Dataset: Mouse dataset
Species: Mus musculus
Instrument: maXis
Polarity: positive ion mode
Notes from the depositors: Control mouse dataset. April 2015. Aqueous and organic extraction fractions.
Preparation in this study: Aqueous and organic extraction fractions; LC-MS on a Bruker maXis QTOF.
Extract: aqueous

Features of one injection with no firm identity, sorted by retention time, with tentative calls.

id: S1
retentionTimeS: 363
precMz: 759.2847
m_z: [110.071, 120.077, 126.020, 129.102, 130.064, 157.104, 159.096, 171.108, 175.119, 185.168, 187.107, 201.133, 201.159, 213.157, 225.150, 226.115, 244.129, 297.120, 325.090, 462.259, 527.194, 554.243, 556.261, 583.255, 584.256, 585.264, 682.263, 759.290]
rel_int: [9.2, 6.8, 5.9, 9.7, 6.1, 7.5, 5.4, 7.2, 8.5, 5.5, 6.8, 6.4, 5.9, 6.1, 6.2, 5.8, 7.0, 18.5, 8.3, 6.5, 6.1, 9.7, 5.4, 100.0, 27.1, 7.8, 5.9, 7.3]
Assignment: Neutral losses: C6H8O6 to 583.255. Candidate ion formulas, none certain: C42H44N2NaO10+ 0.20.

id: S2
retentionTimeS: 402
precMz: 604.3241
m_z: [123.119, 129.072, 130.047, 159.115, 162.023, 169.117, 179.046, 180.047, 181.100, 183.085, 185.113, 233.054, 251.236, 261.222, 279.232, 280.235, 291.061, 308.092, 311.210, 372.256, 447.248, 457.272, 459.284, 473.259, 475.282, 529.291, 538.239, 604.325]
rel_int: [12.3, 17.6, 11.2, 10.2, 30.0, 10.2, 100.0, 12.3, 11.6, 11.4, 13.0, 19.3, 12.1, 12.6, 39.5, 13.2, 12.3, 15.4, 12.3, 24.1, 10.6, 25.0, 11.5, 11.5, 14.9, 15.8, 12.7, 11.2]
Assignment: Neutral losses: C2H5NO2 to 529.291, C5H7NO3 to 475.282.

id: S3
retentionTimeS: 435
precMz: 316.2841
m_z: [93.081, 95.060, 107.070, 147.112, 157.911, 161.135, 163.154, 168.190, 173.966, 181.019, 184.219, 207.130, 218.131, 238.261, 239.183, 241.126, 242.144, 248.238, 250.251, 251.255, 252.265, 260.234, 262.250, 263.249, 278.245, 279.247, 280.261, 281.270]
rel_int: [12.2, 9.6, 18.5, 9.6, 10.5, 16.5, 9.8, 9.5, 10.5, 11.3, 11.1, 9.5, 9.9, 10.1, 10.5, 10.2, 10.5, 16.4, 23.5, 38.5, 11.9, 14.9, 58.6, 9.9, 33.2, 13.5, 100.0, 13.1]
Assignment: Best ion formula, uncertain: C18H38NO3+. (p = 0.84).
Annotated peaks: 280.261: C18H34NO+ | 262.250: C18H32N+ | 252.265: C17H34N+ | 250.251: C17H32N+ | 248.238: C17H30N+ | 107.070: C4H11O3+
Candidates for C18H34O3 [M+NH4]+, with the chance of each: 11% FA 18:1+1O, CCCCCCCCC1OC1CCCCCCCC(=O)O | 89% none of these

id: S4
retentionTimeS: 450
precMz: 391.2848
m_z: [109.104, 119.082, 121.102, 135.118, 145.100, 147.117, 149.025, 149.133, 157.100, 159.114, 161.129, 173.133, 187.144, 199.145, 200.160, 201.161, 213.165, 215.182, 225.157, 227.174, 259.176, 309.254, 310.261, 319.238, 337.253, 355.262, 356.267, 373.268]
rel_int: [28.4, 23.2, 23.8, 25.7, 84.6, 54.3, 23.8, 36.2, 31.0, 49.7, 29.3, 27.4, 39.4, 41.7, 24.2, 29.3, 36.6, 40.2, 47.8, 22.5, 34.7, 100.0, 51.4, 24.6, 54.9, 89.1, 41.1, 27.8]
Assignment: The ion is C24H39O4+.

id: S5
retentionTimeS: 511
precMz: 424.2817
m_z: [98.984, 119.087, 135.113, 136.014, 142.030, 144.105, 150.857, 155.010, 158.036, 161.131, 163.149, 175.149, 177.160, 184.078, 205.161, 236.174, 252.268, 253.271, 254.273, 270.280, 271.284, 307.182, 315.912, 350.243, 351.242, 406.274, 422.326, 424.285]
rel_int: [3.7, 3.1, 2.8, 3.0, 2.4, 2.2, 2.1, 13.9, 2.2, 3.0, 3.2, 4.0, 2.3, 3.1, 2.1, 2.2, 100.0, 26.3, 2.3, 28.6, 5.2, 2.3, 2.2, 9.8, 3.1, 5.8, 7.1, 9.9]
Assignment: A weak lead: LPE O-15:1, C20H42NO6P, [M+H]+. (p = 0.83).
Annotated peaks: 424.285: C20H43NO6P+ (precursor) | 406.274: C20H41NO5P+ | 350.243: C17H37NO4P+ | 270.280: C17H36NO+ | 252.268: C17H34N+ | 175.149: C13H19+ | 155.010: C3H8O5P+

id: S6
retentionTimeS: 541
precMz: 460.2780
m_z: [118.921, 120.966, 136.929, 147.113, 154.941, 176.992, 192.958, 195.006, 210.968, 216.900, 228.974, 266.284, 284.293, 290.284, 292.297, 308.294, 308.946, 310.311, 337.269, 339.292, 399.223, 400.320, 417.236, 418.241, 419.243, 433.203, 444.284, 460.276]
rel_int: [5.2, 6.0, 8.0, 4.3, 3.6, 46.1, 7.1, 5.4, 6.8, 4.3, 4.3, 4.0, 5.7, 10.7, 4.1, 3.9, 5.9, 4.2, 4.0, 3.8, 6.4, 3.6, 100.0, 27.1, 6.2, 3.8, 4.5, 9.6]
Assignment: A weak lead: LPE O-16:1, C21H44NO6P, [M+Na]+. (p = 0.61).
Annotated peaks: 460.276: C21H44NNaO6P+ (precursor) | 417.236: C19H39NaO6P+ | 399.223: C19H37NaO5P+ | 310.311: C20H40NO+ | 290.284: C20H36N+ | 284.293: C18H38NO+ | 176.992: C3H7NaO5P+

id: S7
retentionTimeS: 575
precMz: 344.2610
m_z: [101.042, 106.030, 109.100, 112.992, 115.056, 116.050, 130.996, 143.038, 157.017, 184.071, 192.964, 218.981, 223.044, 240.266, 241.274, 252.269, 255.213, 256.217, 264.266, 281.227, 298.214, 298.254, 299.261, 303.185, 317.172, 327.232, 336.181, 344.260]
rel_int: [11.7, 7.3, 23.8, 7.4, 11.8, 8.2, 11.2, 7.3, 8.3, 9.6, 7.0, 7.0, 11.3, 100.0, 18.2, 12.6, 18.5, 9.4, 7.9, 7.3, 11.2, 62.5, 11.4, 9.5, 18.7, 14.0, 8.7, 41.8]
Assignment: Neutral losses: NH3 to 327.232, CH2O2 to 298.254. By mass alone: 116.050 C8H6N+. Candidate ion formulas, none certain: C22H34NO2+ 0.41; C19H38NO2S+ 0.31.

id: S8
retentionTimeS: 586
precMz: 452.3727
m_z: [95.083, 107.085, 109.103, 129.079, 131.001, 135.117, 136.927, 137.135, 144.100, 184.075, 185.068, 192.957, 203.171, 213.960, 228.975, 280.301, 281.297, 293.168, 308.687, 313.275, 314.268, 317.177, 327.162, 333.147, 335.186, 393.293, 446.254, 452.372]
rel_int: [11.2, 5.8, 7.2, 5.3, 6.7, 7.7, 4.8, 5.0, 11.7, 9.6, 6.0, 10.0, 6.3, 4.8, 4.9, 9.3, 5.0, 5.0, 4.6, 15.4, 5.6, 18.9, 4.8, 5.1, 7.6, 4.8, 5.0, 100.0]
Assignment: By mass alone: 135.117 C10H15+.
